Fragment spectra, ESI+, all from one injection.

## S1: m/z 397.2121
99.044=3% <C5H7O2+>
105.033=4% <C7H5O+>
123.081=3% <C8H11O+>
149.060=11% <C9H9O2+>
227.118=6% <C14H15N2O+>
228.122=4%
262.922=4%
281.165=6% <C18H21N2O+>
381.180=5% <C22H25N2O4+>
397.212=100% <precursor>
-> C23H29N2O4+; most likely C23H28N2O4 as [M+H]+. No structure assigned. Retention time: 3.8 min.

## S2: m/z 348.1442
95.085=12% <C7H11+>
107.086=12% <C8H11+>
125.096=14% <C8H13O+>
149.060=100% <C9H9O2+>
165.055=74% <C9H9O3+>
171.102=11% <C9H15O3+>
189.112=21% <C9H17O4+>
277.217=14%
295.227=36%
296.230=16%
-> C18H22NO6+; most likely C18H18O6 as [M+NH4]+. No structure assigned. Retention time: 4.4 min.
Possible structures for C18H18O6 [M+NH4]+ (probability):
O=C(OCCOCCOC(=O)c1ccc(O)cc1)c1ccccc1 (in silico): 6%
O=C(OCCOCCOC(=O)c1ccccc1O)c1ccccc1 (in silico): 4%
not listed: 90%

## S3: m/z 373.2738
90.977=69%
91.888=13%
99.044=9% <C5H7O2+>
123.081=12% <C8H11O+>
145.102=12% <C11H13+>
159.117=14% <C12H15+>
199.148=9% <C15H19+>
213.165=10% <C16H21+>
355.263=100% <C24H35O2+>
356.267=22%
-> C24H37O3+; most likely C24H36O3 as [M+H]+. No structure assigned. Likely class: Steroids and steroid derivatives. Retention time: 4.3 min.

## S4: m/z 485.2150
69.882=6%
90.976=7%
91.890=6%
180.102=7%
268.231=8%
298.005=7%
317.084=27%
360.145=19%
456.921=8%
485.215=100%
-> Ion formula C25H34NaO8+; adduct and structure open. This ion alone may not settle the call. Retention time: 3.4 min.

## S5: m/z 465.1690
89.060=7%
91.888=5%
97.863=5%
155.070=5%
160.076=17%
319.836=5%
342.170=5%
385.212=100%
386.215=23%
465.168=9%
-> Mass differences fit SO3 to 385.212. By mass alone: 155.070 C8H11O3+, 89.060 C4H9O2+. Formula candidates: C22H29N2O7S+ (score 0.27, explains 52%). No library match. Retention time: 3.1 min.

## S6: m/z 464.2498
95.085=10% <C7H11+>
125.096=19% <C8H13O+>
139.076=66% <C8H11O2+>
167.070=35% <C9H11O3+>
189.112=21% <C9H17O4+>
227.128=100% <C12H19O4+>
241.107=21% <C12H17O5+>
245.138=41% <C12H21O5+>
259.117=11% <C12H19O6+>
429.212=18% <C21H33O9+>
-> Ion formula probably C21H38NO10+. Retention time: 3.6 min.

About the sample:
Source: Homo sapiens
Mass spectrometer: Q Exactive
Material: stool
Method: positive mode, Q Exactive
Clinical group: schizophrenia
Project: Schizophrenia and aging study
